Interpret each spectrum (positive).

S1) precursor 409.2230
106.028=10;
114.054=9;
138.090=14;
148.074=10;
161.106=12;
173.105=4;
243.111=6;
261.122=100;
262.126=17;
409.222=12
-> By mass alone: 114.054 C5H8NO2+. No formula scored well. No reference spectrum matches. Eluted at 54 s.

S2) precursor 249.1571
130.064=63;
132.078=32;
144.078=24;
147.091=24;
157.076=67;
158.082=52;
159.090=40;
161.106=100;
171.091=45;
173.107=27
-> Best ion formula, uncertain: C14H21N2O2+. Confidence 0.53. Eluted at 55 s.
Assigned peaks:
  158.082 C10H10N2+•
  147.091 C9H11N2+

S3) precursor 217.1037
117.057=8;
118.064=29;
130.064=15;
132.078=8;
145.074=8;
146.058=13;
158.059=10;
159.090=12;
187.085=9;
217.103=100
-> By mass alone: 118.064 C8H8N+. No formula scored well. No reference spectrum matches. Eluted at 36 s.

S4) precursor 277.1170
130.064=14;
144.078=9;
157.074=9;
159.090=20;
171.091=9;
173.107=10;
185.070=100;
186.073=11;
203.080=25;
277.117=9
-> Probably not a sample metabolite as such: calcium adduct ion, CaC11H22N2O2Na+. Confidence 0.50. Eluted at 59 s.

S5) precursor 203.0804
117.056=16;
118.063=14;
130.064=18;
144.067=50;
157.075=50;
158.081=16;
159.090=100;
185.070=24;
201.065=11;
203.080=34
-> C11H11N2O2+; most likely C11H10N2O2 as [M+H]+. No structure assigned. A better scan would help confirm this. Confidence 0.83. Eluted at 46 s.
Chance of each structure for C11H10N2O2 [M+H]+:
  Vasicinone, O=c1c2ccccc2nc2n1CCC2O (7%)
  2-amino-3-(1H-indol-3-yl)prop-2-enoic acid, NC(=Cc1c[nH]c2ccccc12)C(=O)O (4%)
  something else (89%)
Assigned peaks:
  203.080 C11H11N2O2+ precursor
  185.070 C11H9N2O+
  157.075 C10H9N2+
  117.056 C8H7N+•

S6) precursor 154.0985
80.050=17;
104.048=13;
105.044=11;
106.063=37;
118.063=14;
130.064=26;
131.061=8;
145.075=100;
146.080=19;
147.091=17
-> No formula scored well. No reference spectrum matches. Eluted at 41 s.

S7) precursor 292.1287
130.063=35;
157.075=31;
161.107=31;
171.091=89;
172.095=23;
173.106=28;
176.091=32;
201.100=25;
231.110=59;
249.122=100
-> Mass differences fit HNCO to 249.122. By mass alone: 157.075 C10H9N2+. No formula scored well. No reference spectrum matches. Eluted at 54 s.

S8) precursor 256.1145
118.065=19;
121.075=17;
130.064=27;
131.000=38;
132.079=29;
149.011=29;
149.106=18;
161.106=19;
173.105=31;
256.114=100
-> By mass alone: 149.106 C9H13N2+, 121.075 C7H9N2+, 118.065 C8H8N+. No formula scored well. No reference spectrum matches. Eluted at 47 s.

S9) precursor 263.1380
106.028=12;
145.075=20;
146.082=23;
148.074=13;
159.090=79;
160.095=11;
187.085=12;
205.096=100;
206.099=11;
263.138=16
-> Candidate ion formulas, none certain: C14H19N2O3+ (score 0.81, explains 70%). If C14H19N2O3+: main product ions: 205.096 C11H13N2O2+, 187.085 C11H11N2O+, 148.074 C9H10NO+, 145.075 C9H9N2+, 106.028 C6H4NO+. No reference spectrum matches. Eluted at 42 s.

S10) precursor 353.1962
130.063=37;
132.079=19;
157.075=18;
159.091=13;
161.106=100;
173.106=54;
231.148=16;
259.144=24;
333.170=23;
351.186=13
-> By mass alone: 157.075 C10H9N2+. No formula scored well. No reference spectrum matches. Eluted at 33 s.

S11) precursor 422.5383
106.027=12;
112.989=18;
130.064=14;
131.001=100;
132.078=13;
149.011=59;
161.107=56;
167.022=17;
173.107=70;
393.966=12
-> No formula scored well. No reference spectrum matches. Eluted at 48 s.

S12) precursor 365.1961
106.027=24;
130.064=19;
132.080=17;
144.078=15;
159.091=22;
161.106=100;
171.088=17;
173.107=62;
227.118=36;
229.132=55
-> No formula scored well. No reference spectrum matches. Eluted at 55 s.

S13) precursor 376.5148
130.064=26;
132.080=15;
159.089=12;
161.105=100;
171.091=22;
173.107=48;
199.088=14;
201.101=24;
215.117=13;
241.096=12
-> No formula scored well. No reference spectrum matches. Eluted at 52 s.

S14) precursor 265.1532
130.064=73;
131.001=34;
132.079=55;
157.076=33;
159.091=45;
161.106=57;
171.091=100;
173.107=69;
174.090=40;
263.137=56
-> Best ion formula, uncertain: C14H21N2O3+. Confidence 0.66. Eluted at 51 s.
Chance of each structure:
  N-Ethoxycarbonyl-2-ethoxy-1,2-dihydroquinoline, CCOC(=O)N1c2ccccc2C=CC1OCC as [M+NH4]+ (10%)
  methyl 2-[2-(4-hydroxypiperidin-1-yl)anilino]acetate, COC(=O)CNc1ccccc1N1CCC(O)CC1 as [M+H]+ (4%)
  something else (86%)
Assigned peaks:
  174.090 C11H12NO+

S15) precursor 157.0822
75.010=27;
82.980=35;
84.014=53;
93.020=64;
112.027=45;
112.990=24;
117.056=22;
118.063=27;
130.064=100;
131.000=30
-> No formula scored well. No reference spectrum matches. Eluted at 45 s.

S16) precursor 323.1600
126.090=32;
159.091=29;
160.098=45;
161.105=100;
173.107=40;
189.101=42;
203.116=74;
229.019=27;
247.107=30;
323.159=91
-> No formula scored well. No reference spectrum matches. Eluted at 62 s.

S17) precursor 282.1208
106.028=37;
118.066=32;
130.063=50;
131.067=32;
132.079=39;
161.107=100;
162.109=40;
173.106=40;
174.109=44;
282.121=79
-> Best ion formula, uncertain: C16H16N3O2+. Eluted at 35 s.

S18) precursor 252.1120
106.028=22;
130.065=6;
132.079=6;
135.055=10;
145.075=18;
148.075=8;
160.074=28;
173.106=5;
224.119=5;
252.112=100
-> By mass alone: 145.075 C9H9N2+. Candidate ion formulas, none certain: C15H14N3O+ (score 0.25, explains 64%). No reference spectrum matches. Eluted at 61 s.

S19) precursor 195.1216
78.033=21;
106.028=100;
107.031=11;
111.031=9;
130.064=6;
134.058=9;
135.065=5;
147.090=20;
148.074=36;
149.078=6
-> By mass alone: 147.090 C9H11N2+. No formula scored well. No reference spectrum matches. Eluted at 36 s.

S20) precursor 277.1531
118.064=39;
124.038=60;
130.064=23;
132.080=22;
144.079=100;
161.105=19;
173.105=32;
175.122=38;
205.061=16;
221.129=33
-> Best ion formula, uncertain: C15H21N2O3+. Confidence 0.53. Eluted at 55 s.
Assigned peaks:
  175.122 C11H15N2+
  124.038 C6H6NO2+
  118.064 C8H8N+

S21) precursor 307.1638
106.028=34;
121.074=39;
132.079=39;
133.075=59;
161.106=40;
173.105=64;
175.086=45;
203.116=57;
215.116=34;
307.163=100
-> By mass alone: 133.075 C8H9N2+, 121.074 C7H9N2+. Candidate ion formulas, none certain: C16H23N2O4+ (score 0.22, explains 85%). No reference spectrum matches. Eluted at 57 s.

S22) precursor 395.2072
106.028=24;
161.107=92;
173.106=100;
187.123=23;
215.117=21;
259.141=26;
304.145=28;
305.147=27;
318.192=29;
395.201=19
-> Mass differences fit C3H9NO2 to 304.145. No formula scored well. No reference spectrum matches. Eluted at 56 s.

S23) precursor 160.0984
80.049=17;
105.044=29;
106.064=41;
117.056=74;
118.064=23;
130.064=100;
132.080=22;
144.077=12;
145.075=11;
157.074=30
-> By mass alone: 145.075 C9H9N2+, 118.064 C8H8N+, 106.064 C7H8N+, 105.044 C6H5N2+. No formula scored well. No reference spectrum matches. Eluted at 46 s.

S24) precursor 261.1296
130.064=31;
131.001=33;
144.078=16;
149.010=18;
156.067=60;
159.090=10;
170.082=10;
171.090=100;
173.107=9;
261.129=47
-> No formula scored well. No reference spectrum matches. Eluted at 60 s.

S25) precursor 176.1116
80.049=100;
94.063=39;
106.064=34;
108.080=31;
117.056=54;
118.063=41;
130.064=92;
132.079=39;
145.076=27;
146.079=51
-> No formula scored well. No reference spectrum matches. Eluted at 43 s.

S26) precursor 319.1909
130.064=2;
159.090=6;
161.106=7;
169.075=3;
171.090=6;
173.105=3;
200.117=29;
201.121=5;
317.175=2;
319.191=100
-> By mass alone: 169.075 C11H9N2+. No formula scored well. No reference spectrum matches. Eluted at 44 s.

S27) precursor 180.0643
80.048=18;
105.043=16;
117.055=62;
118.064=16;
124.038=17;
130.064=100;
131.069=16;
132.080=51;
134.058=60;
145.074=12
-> C9H10NO3+; most likely C9H9NO3 as [M+H]+. No structure assigned. Eluted at 40 s.

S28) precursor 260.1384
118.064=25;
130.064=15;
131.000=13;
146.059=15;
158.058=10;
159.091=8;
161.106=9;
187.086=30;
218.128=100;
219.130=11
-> Mass differences fit C2H2O to 218.128. By mass alone: 118.064 C8H8N+. Candidate ion formulas, none certain: C12H23NO3P+ (score 0.09, explains 53%). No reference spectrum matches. Eluted at 37 s.

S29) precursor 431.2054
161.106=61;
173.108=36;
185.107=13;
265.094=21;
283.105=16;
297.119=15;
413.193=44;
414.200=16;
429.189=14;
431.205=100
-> Mass differences fit H2O to 413.193. No formula scored well. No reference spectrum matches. Eluted at 61 s.

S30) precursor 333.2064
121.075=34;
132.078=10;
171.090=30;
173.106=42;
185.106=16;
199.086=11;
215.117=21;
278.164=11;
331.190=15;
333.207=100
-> Probably not a sample metabolite as such: calcium adduct ion, CaC17H31N3O+. Confidence 0.51. Eluted at 43 s.

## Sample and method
Source: Mus musculus
Acquired on: maXis
Study design: Untargeted LC-MS/MS metabolomics of mouse samples in a study of e-cigarette vapor exposure.
Extract: methanol
Method: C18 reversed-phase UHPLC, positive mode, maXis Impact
Study: SEED - - E-cig
Keywords: E-cig vapor, mouse, untargeted, metabolome
